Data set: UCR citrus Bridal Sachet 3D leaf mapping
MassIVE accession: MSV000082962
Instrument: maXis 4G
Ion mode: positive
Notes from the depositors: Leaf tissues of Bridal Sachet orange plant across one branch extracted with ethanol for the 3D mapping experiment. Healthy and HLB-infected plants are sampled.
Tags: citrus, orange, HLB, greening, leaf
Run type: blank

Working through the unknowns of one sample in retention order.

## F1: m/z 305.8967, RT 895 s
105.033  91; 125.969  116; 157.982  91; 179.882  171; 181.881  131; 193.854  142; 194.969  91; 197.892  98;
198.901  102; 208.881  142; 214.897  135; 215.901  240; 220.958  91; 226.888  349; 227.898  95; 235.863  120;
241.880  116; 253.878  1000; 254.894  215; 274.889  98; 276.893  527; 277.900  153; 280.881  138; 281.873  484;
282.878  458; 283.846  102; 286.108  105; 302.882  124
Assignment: Reads as inorganic or metal-containing ion. This scan alone may not settle the call. (p = 0.74)

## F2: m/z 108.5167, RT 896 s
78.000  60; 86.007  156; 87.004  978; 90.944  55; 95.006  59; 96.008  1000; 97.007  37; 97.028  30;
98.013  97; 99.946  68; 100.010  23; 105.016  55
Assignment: Reads as inorganic or metal-containing ion. This scan alone may not settle the call. (p = 0.78)

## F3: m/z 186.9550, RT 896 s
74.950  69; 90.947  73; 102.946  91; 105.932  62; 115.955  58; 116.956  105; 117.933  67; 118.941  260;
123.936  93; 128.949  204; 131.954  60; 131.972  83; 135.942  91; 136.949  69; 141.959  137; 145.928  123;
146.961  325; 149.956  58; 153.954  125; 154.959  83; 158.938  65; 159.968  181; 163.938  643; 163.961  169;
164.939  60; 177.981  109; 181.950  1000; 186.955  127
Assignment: Reads as inorganic or metal-containing ion. (p = 0.80)
